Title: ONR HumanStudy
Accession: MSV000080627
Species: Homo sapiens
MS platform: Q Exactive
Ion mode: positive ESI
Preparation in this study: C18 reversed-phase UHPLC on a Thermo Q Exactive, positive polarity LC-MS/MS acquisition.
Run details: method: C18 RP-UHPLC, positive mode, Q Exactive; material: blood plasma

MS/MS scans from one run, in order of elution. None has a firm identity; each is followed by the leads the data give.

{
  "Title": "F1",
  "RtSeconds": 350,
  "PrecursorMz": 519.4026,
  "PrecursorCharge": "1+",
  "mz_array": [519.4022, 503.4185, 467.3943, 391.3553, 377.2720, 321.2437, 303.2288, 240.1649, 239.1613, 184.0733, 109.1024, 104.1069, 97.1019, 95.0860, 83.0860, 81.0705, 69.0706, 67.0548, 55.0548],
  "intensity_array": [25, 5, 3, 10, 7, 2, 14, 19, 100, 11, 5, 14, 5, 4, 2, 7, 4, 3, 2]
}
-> Low-mass fragments fit 109.1024 C8H13+, 104.1069 C5H14NO+, 81.0705 C6H9+. No confident formula. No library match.

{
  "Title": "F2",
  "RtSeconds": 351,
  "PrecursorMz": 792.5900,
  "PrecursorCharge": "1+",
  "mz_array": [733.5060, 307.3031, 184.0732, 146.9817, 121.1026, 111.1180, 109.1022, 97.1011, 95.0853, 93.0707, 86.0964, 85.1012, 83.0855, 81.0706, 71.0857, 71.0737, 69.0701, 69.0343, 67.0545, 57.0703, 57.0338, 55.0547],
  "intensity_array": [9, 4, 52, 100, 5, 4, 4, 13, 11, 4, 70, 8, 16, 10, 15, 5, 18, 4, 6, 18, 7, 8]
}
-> The ion is C46H83NO7P+. Likely class: Glycerophospholipids.
Annotated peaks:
  184.0732 C5H15NO4P+
  111.1180 C8H15+
  97.1011 C7H13+
  95.0853 C7H11+
  93.0707 C7H9+
  86.0964 C5H12N+
  85.1012 C6H13+
  83.0855 C6H11+
  81.0706 C6H9+
  71.0857 C5H11+
  69.0701 C5H9+
  69.0343 C4H5O+
  67.0545 C5H7+
  57.0703 C4H9+
  57.0338 C3H5O+
  55.0547 C4H7+

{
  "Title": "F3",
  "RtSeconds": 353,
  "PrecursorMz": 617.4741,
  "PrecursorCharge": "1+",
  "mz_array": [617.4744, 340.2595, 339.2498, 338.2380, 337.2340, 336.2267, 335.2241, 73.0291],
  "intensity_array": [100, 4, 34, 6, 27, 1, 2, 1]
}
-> Best ion formula, uncertain: C36H66NaO6+.
Annotated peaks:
  617.4744 C36H66NaO6+ (precursor)
  339.2498 C18H36NaO4+
  337.2340 C18H34NaO4+
  335.2241 C20H31O4+

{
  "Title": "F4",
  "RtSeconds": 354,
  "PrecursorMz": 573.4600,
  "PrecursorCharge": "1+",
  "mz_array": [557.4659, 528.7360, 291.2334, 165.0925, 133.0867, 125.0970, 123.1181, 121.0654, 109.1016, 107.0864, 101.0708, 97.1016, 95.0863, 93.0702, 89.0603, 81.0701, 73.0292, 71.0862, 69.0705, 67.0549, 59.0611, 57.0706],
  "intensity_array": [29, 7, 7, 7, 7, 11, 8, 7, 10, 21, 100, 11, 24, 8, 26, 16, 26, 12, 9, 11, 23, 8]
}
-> Low-mass fragments fit 125.0970 C8H13O+, 121.0654 C8H9O+, 109.1016 C8H13+, 107.0864 C8H11+, 101.0708 C4H9N2O+, 97.1016 C7H13+, 95.0863 C7H11+, 93.0702 C7H9+, 89.0603 C4H9O2+, 81.0701 C6H9+, 73.0292 C3H5O2+, 71.0862 C5H11+, 69.0705 C5H9+, 67.0549 C5H7+, 59.0611 C2H7N2+, 57.0706 C4H9+. Commonly read as 89.0603 (polyethylene glycol unit), though other structures fit. Tentative formulas, best first: C35H61N2O4+, score 0.14. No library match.

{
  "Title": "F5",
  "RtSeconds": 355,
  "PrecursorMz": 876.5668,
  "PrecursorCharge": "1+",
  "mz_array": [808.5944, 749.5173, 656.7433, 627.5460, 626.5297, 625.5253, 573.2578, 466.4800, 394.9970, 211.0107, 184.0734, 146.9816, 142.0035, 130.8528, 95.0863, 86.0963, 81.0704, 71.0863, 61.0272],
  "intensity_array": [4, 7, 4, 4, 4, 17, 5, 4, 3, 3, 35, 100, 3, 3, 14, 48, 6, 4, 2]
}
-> Low-mass fragments fit 95.0863 C7H11+, 86.0963 C5H12N+, 81.0704 C6H9+. No confident formula. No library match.

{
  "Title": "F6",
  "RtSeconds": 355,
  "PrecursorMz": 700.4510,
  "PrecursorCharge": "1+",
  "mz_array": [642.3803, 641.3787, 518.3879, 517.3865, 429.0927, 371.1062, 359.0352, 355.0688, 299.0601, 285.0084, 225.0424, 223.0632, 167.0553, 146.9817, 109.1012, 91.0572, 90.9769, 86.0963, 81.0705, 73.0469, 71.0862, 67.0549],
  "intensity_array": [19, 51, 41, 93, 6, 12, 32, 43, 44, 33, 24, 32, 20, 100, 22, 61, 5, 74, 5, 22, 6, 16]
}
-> Best ion formula, uncertain: C35H68NNaO9P+.
Annotated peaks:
  641.3787 C32H59NaO9P+ (C3H9N lost)
  167.0553 C5H11O6+
  146.9817 C2H5NaO4P+
  109.1012 C8H13+
  86.0963 C5H12N+
  81.0705 C6H9+
  71.0862 C5H11+
  67.0549 C5H7+

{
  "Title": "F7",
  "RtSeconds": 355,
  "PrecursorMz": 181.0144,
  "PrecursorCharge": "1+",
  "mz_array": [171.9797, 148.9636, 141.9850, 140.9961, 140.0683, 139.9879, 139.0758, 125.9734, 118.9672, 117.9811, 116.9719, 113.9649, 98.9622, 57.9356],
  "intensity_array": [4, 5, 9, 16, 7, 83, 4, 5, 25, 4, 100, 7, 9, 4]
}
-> Likely inorganic or metal-containing ion.

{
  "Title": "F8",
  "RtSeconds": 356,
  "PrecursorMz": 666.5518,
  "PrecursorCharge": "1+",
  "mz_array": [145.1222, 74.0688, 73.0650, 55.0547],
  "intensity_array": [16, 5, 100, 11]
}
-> Low-mass fragments fit 55.0547 C4H7+. Tentative formulas, best first: C36H76NO9+, score 0.49. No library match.

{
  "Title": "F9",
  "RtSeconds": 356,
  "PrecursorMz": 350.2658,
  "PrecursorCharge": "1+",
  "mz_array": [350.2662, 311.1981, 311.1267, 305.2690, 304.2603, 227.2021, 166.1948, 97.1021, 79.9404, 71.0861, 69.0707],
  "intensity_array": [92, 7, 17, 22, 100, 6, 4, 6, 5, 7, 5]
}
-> Precursor loses CH2O2 to 304.2603. Low-mass fragments fit 97.1021 C7H13+, 71.0861 C5H11+. No confident formula. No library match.

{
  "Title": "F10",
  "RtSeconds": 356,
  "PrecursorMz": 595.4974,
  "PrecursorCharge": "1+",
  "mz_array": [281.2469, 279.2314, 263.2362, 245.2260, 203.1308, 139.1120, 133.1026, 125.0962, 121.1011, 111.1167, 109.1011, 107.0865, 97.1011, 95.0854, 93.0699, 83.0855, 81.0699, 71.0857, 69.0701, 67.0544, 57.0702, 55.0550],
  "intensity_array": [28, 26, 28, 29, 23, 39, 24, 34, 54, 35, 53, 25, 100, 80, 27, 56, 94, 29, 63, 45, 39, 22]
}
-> Low-mass fragments fit 121.1011 C9H13+, 111.1167 C8H15+, 109.1011 C8H13+, 107.0865 C8H11+, 97.1011 C7H13+, 95.0854 C7H11+, 93.0699 C7H9+, 83.0855 C6H11+, 81.0699 C6H9+, 71.0857 C5H11+, 69.0701 C5H9+, 67.0544 C5H7+, 57.0702 C4H9+, 55.0550 C4H7+. Tentative formulas, best first: C36H67O6+, score 0.17. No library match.

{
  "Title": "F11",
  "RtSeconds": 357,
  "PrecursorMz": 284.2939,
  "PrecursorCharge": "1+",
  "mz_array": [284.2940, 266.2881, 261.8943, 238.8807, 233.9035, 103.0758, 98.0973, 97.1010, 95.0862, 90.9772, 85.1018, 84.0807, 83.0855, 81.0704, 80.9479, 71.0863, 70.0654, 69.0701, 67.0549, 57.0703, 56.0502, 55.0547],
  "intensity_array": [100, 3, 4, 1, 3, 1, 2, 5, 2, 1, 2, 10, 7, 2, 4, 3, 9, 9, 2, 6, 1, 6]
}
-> Likely formula C18H37NO ([M+H]+, ion C18H38NO+).
Possible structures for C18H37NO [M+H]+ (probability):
  N-octadecylidenehydroxylamine, CCCCCCCCCCCCCCCCCC=NO (18%)
  something else (82%)
Annotated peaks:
  284.2940 C18H38NO+ (precursor)
  98.0973 C6H12N+
  97.1010 C7H13+
  95.0862 C7H11+
  85.1018 C6H13+
  84.0807 C5H10N+
  83.0855 C6H11+
  81.0704 C6H9+
  71.0863 C5H11+
  70.0654 C4H8N+
  69.0701 C5H9+
  67.0549 C5H7+
  57.0703 C4H9+
  56.0502 C3H6N+
  55.0547 C4H7+

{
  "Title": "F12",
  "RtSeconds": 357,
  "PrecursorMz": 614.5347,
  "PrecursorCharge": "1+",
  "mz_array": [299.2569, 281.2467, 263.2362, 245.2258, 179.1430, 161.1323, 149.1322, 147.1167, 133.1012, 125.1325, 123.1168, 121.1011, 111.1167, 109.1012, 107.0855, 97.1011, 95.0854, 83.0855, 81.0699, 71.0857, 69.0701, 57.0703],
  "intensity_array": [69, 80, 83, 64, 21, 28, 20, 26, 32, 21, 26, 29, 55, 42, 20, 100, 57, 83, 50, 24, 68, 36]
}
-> Best ion formula, uncertain: C36H72NO6+.
Annotated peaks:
  299.2569 C18H35O3+
  281.2467 C18H33O2+
  263.2362 C18H31O+
  245.2258 C18H29+
  179.1430 C12H19O+
  161.1323 C12H17+
  149.1322 C11H17+
  147.1167 C11H15+
  133.1012 C10H13+
  125.1325 C9H17+
  123.1168 C9H15+
  121.1011 C9H13+
  111.1167 C8H15+
  109.1012 C8H13+
  107.0855 C8H11+
  97.1011 C7H13+
  95.0854 C7H11+
  83.0855 C6H11+
  81.0699 C6H9+
  71.0857 C5H11+
  69.0701 C5H9+
  57.0703 C4H9+

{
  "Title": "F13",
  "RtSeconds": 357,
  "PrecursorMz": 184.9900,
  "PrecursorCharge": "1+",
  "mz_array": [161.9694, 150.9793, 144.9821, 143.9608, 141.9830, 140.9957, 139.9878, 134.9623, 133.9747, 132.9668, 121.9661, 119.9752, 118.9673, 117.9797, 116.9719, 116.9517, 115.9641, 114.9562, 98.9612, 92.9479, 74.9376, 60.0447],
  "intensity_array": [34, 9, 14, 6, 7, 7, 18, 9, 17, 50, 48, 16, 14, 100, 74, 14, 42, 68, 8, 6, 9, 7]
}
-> Likely inorganic or metal-containing ion.

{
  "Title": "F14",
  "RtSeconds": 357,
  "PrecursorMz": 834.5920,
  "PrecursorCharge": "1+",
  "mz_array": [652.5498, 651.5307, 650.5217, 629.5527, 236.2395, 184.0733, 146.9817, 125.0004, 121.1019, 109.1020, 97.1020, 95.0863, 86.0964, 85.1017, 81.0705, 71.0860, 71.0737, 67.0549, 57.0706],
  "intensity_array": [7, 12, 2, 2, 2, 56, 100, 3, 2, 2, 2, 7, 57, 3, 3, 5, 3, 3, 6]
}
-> Low-mass fragments fit 95.0863 C7H11+, 86.0964 C5H12N+, 57.0706 C4H9+. No confident formula. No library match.

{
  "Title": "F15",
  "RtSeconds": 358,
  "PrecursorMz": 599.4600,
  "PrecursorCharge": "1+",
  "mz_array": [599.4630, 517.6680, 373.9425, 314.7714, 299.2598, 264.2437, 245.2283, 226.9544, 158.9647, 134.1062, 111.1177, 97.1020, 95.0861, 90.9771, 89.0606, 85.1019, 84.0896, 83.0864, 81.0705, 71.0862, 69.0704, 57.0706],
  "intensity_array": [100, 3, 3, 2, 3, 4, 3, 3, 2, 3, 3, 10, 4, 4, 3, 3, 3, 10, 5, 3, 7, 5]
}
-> Low-mass fragments fit 111.1177 C8H15+, 97.1020 C7H13+, 95.0861 C7H11+, 89.0606 C4H9O2+, 85.1019 C6H13+, 83.0864 C6H11+, 81.0705 C6H9+, 71.0862 C5H11+, 69.0704 C5H9+, 57.0706 C4H9+. Commonly read as 89.0606 (polyethylene glycol unit), though other structures fit. No confident formula. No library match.

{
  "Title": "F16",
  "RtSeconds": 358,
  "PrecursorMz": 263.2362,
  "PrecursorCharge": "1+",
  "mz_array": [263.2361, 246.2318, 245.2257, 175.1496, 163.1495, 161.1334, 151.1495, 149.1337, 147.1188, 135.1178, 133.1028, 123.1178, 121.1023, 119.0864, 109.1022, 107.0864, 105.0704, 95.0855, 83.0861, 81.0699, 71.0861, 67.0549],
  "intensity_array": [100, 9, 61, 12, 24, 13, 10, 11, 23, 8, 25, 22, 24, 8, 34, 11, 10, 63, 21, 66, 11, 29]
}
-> The ion is C18H31O+. Likely class: Fatty Acyls.
Annotated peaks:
  263.2361 C18H31O+ (precursor)
  245.2257 C18H29+ (H2O lost)
  161.1334 C12H17+
  149.1337 C11H17+
  135.1178 C10H15+
  123.1178 C9H15+
  121.1023 C9H13+
  119.0864 C9H11+
  109.1022 C8H13+
  107.0864 C8H11+
  105.0704 C8H9+
  95.0855 C7H11+
  83.0861 C6H11+
  81.0699 C6H9+
  71.0861 C5H11+
  67.0549 C5H7+

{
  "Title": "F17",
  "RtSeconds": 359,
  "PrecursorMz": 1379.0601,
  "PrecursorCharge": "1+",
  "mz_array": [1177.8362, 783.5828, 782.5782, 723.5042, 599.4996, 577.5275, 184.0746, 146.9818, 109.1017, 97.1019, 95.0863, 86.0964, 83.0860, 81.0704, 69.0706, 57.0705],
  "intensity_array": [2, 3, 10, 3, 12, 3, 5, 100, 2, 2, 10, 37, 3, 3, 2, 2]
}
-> Best ion formula, uncertain: C72H148NO22+. Another ion of the same compound would help confirm this. Some main peaks are unassigned, so the spectrum may be mixed.

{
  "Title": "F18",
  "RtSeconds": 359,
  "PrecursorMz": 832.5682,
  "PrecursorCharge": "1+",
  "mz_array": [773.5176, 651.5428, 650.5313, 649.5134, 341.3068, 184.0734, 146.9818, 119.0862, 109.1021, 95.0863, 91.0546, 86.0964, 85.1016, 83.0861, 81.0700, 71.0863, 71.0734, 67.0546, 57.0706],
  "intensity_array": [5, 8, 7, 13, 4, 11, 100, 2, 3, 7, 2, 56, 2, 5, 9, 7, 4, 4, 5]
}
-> Low-mass fragments fit 95.0863 C7H11+, 86.0964 C5H12N+, 81.0700 C6H9+, 71.0863 C5H11+. No confident formula. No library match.

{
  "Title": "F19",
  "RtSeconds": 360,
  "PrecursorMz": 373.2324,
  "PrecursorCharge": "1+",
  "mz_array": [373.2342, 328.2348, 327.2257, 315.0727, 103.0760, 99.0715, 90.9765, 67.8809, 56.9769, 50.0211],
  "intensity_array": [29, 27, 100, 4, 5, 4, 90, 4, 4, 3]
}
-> Precursor loses CH2O2 to 327.2257. Low-mass fragments fit 103.0760 C5H11O2+. No confident formula. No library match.

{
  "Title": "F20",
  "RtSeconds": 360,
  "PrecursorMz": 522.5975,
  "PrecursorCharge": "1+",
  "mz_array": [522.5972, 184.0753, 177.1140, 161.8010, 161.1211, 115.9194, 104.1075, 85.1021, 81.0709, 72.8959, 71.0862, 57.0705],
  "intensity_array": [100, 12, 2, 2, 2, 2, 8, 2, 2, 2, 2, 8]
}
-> Low-mass fragments fit 104.1075 C5H14NO+, 85.1021 C6H13+, 81.0709 C6H9+, 71.0862 C5H11+, 57.0705 C4H9+. Commonly read as 104.1075 (choline), though other structures fit. No confident formula. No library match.

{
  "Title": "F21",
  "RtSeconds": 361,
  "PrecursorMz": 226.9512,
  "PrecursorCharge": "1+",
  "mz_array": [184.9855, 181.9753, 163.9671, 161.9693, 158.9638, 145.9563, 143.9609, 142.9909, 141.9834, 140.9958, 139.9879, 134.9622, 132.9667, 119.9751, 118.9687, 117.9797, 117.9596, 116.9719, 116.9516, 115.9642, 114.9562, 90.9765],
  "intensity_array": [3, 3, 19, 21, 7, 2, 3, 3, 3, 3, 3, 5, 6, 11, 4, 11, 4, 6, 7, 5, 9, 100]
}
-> Likely inorganic or metal-containing ion.

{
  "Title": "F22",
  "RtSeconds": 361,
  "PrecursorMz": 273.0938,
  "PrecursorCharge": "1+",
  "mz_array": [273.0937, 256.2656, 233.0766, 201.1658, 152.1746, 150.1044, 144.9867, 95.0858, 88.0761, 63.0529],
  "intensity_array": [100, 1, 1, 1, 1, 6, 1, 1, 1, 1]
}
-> Best ion formula, uncertain: C10H18NaO7+. Another ion of the same compound would help confirm this.
Annotated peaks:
  273.0937 C10H18NaO7+ (precursor)
  95.0858 C7H11+
